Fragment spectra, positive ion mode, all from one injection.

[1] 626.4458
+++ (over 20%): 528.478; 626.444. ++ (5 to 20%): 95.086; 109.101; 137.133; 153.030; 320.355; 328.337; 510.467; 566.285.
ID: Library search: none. Formula: undetermined. Low-mass fragments fit 109.101 C8H13+, 95.086 C7H11+. Retention time: 7.4 min.

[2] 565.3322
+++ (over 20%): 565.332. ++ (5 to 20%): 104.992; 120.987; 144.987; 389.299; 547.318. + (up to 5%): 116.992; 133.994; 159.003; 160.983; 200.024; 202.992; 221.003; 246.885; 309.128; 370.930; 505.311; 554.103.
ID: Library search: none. Formula: undetermined. Precursor loses C2H4O2 to 505.311, C6H8O6 to 389.299. Retention time: 6.7 min.

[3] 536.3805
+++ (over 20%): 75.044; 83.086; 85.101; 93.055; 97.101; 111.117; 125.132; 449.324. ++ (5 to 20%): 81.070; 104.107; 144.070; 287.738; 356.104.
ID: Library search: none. Ranked ion formulas (unconfirmed): C27H54NO9+ (score 0.46, explains 88%). Low-mass fragments fit 125.132 C9H17+, 111.117 C8H15+, 104.107 C5H14NO+, 97.101 C7H13+, 93.055 C3H9O3+, 85.101 C6H13+, 83.086 C6H11+, 81.070 C6H9+, 75.044 C3H7O2+. Retention time: 5.9 min.

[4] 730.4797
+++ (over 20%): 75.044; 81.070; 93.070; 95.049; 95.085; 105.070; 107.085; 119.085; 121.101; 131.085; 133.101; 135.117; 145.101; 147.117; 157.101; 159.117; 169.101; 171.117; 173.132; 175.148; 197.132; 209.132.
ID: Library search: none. Ranked ion formulas (unconfirmed): C42H69NO7P+ (score 0.39, explains 100%). Low-mass fragments fit 173.132 C13H17+, 171.117 C13H15+, 169.101 C13H13+, 159.117 C12H15+, 157.101 C12H13+, 147.117 C11H15+, 145.101 C11H13+, 135.117 C10H15+, 133.101 C10H13+, 131.085 C10H11+, 121.101 C9H13+, 119.085 C9H11+, 107.085 C8H11+, 105.070 C8H9+, 95.085 C7H11+, 95.049 C6H7O+, 93.070 C7H9+, 81.070 C6H9+, 75.044 C3H7O2+. Retention time: 6.9 min.

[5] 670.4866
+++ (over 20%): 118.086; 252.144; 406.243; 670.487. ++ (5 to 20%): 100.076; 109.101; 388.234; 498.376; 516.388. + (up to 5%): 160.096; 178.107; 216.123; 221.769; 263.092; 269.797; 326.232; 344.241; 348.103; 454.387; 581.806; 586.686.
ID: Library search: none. Ranked ion formulas (unconfirmed): C37H68NO9+ (score 0.20, explains 87%). Low-mass fragments fit 118.086 C5H12NO2+, 109.101 C8H13+, 100.076 C5H10NO+. Retention time: 6.7 min.

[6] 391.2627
+++ (over 20%): 93.070 [C7H9+]; 105.070 [C8H9+]; 119.085 [C9H11+]; 133.065 [C9H9O+]; 149.023; 157.101 [C12H13+]; 203.143 [C14H19O+]. ++ (5 to 20%): 81.070 [C6H9+]; 95.049 [C6H7O+]; 95.085 [C7H11+]; 107.086 [C8H11+]; 121.065 [C8H9O+]; 121.101 [C9H13+]; 133.101 [C10H13+]; 137.096 [C9H13O+]; 143.085 [C11H11+]; 145.101 [C11H13+]; 147.117 [C11H15+]; 159.117 [C12H15+]; 161.096 [C11H13O+]; 171.117 [C13H15+]; 185.132 [C14H17+].
ID: Best ion formula, uncertain: C27H35O2+. Confidence 0.61. Retention time: 6.8 min.
Ranked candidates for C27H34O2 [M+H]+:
- CC(C=CC=O)=CC=CC=C(C)C=CC=C(C)C=CC1=C(C)C(=O)CCC1(C)C (in silico) 0.21
- something else 0.79

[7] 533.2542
+++ (over 20%): 515.243 [C33H31N4O2+ loss of H2O]; 533.254 [C33H33N4O3+ precursor]. ++ (5 to 20%): 500.220 [C32H28N4O2+•]; 505.259 [C32H33N4O2+ loss of CO]. + (up to 5%): 259.716; 391.290; 397.232; 461.237; 485.200; 485.536; 486.207; 487.242.
ID: C33H33N4O3+; most likely C33H32N4O3 as [M+H]+. No structure assigned. Likely class: Tetrapyrroles and derivatives. Confidence 0.80. Retention time: 7.6 min.

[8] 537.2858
+++ (over 20%): 509.291 [C32H37N4O2+ loss of CO]; 537.286 [C33H37N4O3+ precursor]. ++ (5 to 20%): 437.271. + (up to 5%): 113.117; 124.056; 233.882; 402.402; 421.239 [C28H29N4+]; 422.245 [C28H30N4+•]; 522.264 [C32H34N4O3+•].
ID: C33H37N4O3+; most likely C33H36N4O3 as [M+H]+. No structure assigned. Likely class: Tetrapyrroles and derivatives. Confidence 0.70. Retention time: 6.8 min.
Ranked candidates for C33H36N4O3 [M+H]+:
- C=Cc1c(C)c2[nH]c1=CC1=NC(=Cc3[nH]c4c(c3C)C(=O)OC(=O)C4C3N=C(C=2)C(C)C3CCC)C(CC)=C1C 0.13
- C=Cc1c(C)c2cc3nc(c(C)c4nc(cc5[nH]c(cc1[nH]2)c(C)c5CC)C(C)=C4)C(CCC(=O)OC=O)C3C 0.10
- C=Cc1c2[nH]c(c1C)C=C1NC(=C3CC(=O)OC(=O)c4c3[nH]c(c4C)C=c3[nH]c(c(C)c3CC)=C2)C(CC)C1C 0.04
- something else 0.73

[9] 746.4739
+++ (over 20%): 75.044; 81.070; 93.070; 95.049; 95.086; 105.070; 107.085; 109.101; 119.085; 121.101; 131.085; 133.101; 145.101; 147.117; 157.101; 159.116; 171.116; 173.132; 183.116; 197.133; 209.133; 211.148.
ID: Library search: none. Ranked ion formulas (unconfirmed): C42H69NO8P+ (score 0.20, explains 100%). Low-mass fragments fit 173.132 C13H17+, 171.116 C13H15+, 159.116 C12H15+, 157.101 C12H13+, 147.117 C11H15+, 145.101 C11H13+, 133.101 C10H13+, 131.085 C10H11+, 121.101 C9H13+, 119.085 C9H11+, 109.101 C8H13+, 107.085 C8H11+, 105.070 C8H9+, 95.086 C7H11+, 95.049 C6H7O+, 93.070 C7H9+, 81.070 C6H9+, 75.044 C3H7O2+. Retention time: 5.9 min.

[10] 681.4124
+++ (over 20%): 681.412 [C42H58NaO6+ precursor]. ++ (5 to 20%): 109.101 [C8H13+]; 467.292 [C31H40NaO2+]; 527.312 [C33H44NaO4+]; 603.380 [C40H52NaO3+ loss of C2H6O3]; 663.402 [C42H56NaO5+ loss of H2O]. + (up to 5%): 107.085 [C8H11+]; 121.101 [C9H13+]; 145.101 [C11H13+]; 157.100 [C12H13+]; 201.998; 210.074; 449.283; 509.298; 589.349 [C35H50NaO6+ loss of C7H8]; 621.389 [C40H54NaO4+ loss of C2H4O2].
ID: Tentatively Fucoxanthin, CC(=O)OC1CC(C)(C)C(=C=CC(C)=CC=CC(C)=CC=CC=C(C)C=CC=C(C)C(=O)CC23OC2(C)CC(O)CC3(C)C)C(C)(O)C1 (C42H58O6, [M+Na]+). Likely class: Prenol lipids. Confidence 0.67. Retention time: 6.9 min.
Ranked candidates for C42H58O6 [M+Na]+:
- Fucoxanthin, CC(=O)OC1CC(C)(C)C(=C=CC(C)=CC=CC(C)=CC=CC=C(C)C=CC=C(C)C(=O)CC23OC2(C)CC(O)CC3(C)C)C(C)(O)C1 0.67
- something else 0.33

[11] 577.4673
+++ (over 20%): 81.070 [C6H9+]; 83.086 [C6H11+]; 95.086 [C7H11+]; 97.101 [C7H13+]; 109.101 [C8H13+]; 111.117 [C8H15+]; 123.117 [C9H15+]; 125.132 [C9H17+]; 137.132 [C10H17+]; 379.393 [C26H51O+]. ++ (5 to 20%): 85.065 [C5H9O+]; 85.101 [C6H13+]; 139.148 [C10H19+]; 151.148 [C11H19+]; 361.383. + (up to 5%): 153.164; 165.164 [C12H21+]; 167.180; 179.179 [C13H23+]; 193.194; 305.320; 447.348.
ID: [M+H]+ of C32H64O8; probably CC(O)CCCCCCCCCCCCCCCCCCCCCC(O)CCOC1OC(CO)C(O)C(O)C1O or a near isomer. Likely class: Fatty Acyls. Confidence 0.77. Retention time: 6.1 min.
Ranked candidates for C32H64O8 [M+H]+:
- CC(O)CCCCCCCCCCCCCCCCCCCCCC(O)CCOC1OC(CO)C(O)C(O)C1O 0.77
- something else 0.23

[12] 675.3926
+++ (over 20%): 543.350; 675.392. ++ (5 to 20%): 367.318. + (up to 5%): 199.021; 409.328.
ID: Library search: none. Ranked ion formulas (unconfirmed): C32H60NaO13+ (score 0.43, explains 86%). Precursor loses C5H8O4 to 543.350. Retention time: 6.1 min.

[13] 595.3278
+++ (over 20%): 551.301 [C34H39N4O3+ loss of C2H4O]; 577.317 [C36H41N4O3+ loss of H2O]; 595.326 [C36H43N4O4+ precursor]. ++ (5 to 20%): 549.319. + (up to 5%): 162.193; 280.818; 346.831; 350.211 [C23H28NO2+]; 409.796; 523.307 [C33H39N4O2+ loss of C3H4O2].
ID: C36H43N4O4+; most likely C36H42N4O4 as [M+H]+. No structure assigned. Likely class: Tetrapyrroles and derivatives. Confidence 0.85. Retention time: 6.5 min.
Ranked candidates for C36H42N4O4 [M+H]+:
- CCCC1=C(C)c2cc3[nH]c(c(C)c4nc(c5c6[nH]c(cc1n2)c(CC)c6C(O)=C5)C(CCC(=O)O)C4C)c(C)c3C(C)O 0.07
- CCC1=C(C)c2cc3[nH]c(c(C)c4nc(c5c6[nH]c(cc1n2)c(CC)c6C(=O)C5)C(CCC(=O)OC)C4C)c(C)c3C(C)O 0.03
- something else 0.90

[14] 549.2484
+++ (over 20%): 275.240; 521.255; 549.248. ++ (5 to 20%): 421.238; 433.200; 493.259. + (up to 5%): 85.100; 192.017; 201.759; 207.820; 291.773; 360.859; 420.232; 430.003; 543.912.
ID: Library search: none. Formula: undetermined. Precursor loses CO to 521.255. Low-mass fragments fit 85.100 C6H13+. Retention time: 6.6 min.

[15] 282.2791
+++ (over 20%): 81.070 [C6H9+]; 83.086 [C6H11+]; 93.070 [C7H9+]; 95.086 [C7H11+]; 97.101 [C7H13+]; 109.101 [C8H13+]; 111.117 [C8H15+]; 114.091 [C6H12NO+]; 121.101 [C9H13+]; 125.096 [C8H13O+]; 135.117 [C10H15+]; 149.132 [C11H17+]; 247.242 [C18H31+ loss of H2O + NH3]; 265.253 [C18H33O+ loss of NH3]; 282.279 [C18H36NO+ precursor]. ++ (5 to 20%): 97.065 [C6H9O+]; 100.076 [C5H10NO+]; 107.085 [C8H11+]; 111.080 [C7H11O+]; 123.117 [C9H15+]; 142.123 [C8H16NO+]; 163.148.
ID: Tentatively the lipid FA 18:1 amide (C18H35NO, [M+H]+). Confidence 0.52. Retention time: 6.8 min.

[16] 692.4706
+++ (over 20%): 140.068 [C5H11NNaO2+]; 571.396 [C33H56NaO6+]. ++ (5 to 20%): 195.099 [C9H16NaO3+]; 307.151 [C15H24NaO5+]; 358.129; 377.305 [C24H41O3+]; 417.300 [C26H41O4+]; 547.392; 575.391 [C32H56NaO7+]; 591.135; 605.405 [C35H57O8+ loss of C2H10NNaO]; 692.468 [C37H67NNaO9+ precursor].
ID: Best ion formula, uncertain: C37H67NNaO9+. Confidence 0.57. Retention time: 6.7 min.

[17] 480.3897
+++ (over 20%): 75.044 [C3H7O2+]; 85.101 [C6H13+]; 97.028 [C5H5O2+]; 115.039 [C5H7O3+]; 153.054 [C8H9O3+]; 191.091 [C8H15O5+]. ++ (5 to 20%): 83.086 [C6H11+]; 87.044 [C4H7O2+]; 93.055 [C3H9O3+]; 97.101 [C7H13+]; 99.117 [C7H15+]; 101.060 [C5H9O2+]; 103.039 [C4H7O3+]; 133.050 [C5H9O4+]; 145.049 [C6H9O4+]; 155.070 [C8H11O3+]; 171.065 [C8H11O4+]; 189.076 [C8H13O5+]; 207.086 [C8H15O6+]; 225.097 [C8H17O7+]; 313.310 [C20H41O2+]; 463.361 [C25H51O7+ loss of NH3].
ID: [M+NH4]+ of C25H50O7; a weak lead is sacrotride A, CCCCCCC(C)CCCCCCCCCOCC(O)COC1C(O)C(O)C(O)C1O or something close to it. Confidence 0.51. Retention time: 5.8 min.
Ranked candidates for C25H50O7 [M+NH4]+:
- sacrotride A, CCCCCCC(C)CCCCCCCCCOCC(O)COC1C(O)C(O)C(O)C1O 0.39
- CC(C)CCCCCCCCCCCCCCOCC(O)COC1C(O)C(O)C(O)C1O 0.09
- something else 0.52

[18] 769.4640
+++ (over 20%): 187.057 [C6H12NaO5+]; 605.396 [C40H54NaO3+]; 769.463 [C46H66NaO8+ precursor]. ++ (5 to 20%): 81.070 [C6H9+]; 93.070 [C7H9+]; 105.070 [C8H9+]; 107.085 [C8H11+]; 119.085 [C9H11+]; 133.101 [C10H13+]; 145.101 [C11H13+]; 147.117 [C11H15+]; 157.101 [C12H13+]; 159.117 [C12H15+]; 171.117 [C13H15+]; 173.133 [C13H17+]; 183.117 [C14H15+]; 197.132 [C15H17+]; 499.317 [C32H44NaO3+]. + (up to 5%): 121.101 [C9H13+]; 138.991; 184.229; 281.888.
ID: C46H66NaO8+; most likely C46H66O8 as [M+Na]+. No structure assigned. Likely class: Prenol lipids. Confidence 0.88. Retention time: 5.9 min.

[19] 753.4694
+++ (over 20%): 187.058 [C6H12NaO5+]; 589.401 [C40H54NaO2+]. ++ (5 to 20%): 93.070 [C7H9+]; 119.086 [C9H11+]; 145.101 [C11H13+]; 157.101 [C12H13+]; 159.116 [C12H15+]; 753.469 [C46H66NaO7+ precursor]. + (up to 5%): 81.070; 95.086 [C7H11+]; 105.070; 107.085; 109.101; 121.101 [C9H13+]; 131.085 [C10H11+]; 133.101 [C10H13+]; 169.101; 171.117; 195.116; 197.132; 209.133; 211.149.
ID: C46H66NaO7+; most likely C46H66O7 as [M+Na]+. No structure assigned. Likely class: Prenol lipids. Confidence 0.72. Retention time: 6.9 min.
Ranked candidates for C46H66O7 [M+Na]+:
- Myxoxanthophyll, CC(C=CC=C(C)C=CC=C(C)C=CC(OC1OC(C)C(O)C(O)C1O)C(C)(C)O)=CC=CC=C(C)C=CC=C(C)C=CC1=C(C)CC(O)CC1(C)C 0.16
- something else 0.84

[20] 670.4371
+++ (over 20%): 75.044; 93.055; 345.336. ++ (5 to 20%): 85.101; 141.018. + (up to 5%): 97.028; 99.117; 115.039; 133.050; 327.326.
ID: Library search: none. Ranked ion formulas (unconfirmed): C32H64NO13+ (score 0.61, explains 96%). Top candidate: [M+NH4]+ of C32H60O13. Under C32H64NO13+: assigned ions: 345.336 C21H45O3+, 141.018 C6H5O4+, 93.055 C3H9O3+, 85.101 C6H13+, 75.044 C3H7O2+. Retention time: 6.1 min.

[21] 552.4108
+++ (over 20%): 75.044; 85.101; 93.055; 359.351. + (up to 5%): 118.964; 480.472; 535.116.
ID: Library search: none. Ranked ion formulas (unconfirmed): C28H58NO9+ (score 0.83, explains 82%). Under C28H58NO9+: main product ions: 359.351 C22H47O3+, 93.055 C3H9O3+, 85.101 C6H13+, 75.044 C3H7O2+. Retention time: 7.0 min.

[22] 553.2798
+++ (over 20%): 510.262; 553.280 [C33H37N4O4+ precursor]. ++ (5 to 20%): 437.233 [C28H29N4O+]; 481.224 [C29H29N4O3+ loss of C4H8O]; 511.269 [C31H35N4O3+ loss of C2H2O]. + (up to 5%): 75.878; 111.076; 317.658; 411.254; 438.241; 453.267 [C31H35NO2+•]; 479.244 [C30H31N4O2+ loss of C3H6O2]; 483.276 [C30H35N4O2+ loss of C3H2O2]; 491.242 [C31H31N4O2+ loss of C2H6O2]; 495.235; 507.274 [C32H35N4O2+ loss of CH2O2]; 510.185; 524.239; 525.282; 535.268 [C33H35N4O3+ loss of H2O].
ID: Best ion formula, uncertain: C33H37N4O4+. Confidence 0.61. Retention time: 6.5 min.

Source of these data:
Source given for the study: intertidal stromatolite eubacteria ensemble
Instrument: Q Exactive
Preparation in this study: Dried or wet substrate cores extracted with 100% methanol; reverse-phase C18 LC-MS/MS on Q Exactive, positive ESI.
This injection: core depth: bottom; time: day 2; setting: Lower of pool; extract: methanol (100%); material: stromatolite substrate core; method: C18 reverse phase, positive ESI, Q Exactive
Study: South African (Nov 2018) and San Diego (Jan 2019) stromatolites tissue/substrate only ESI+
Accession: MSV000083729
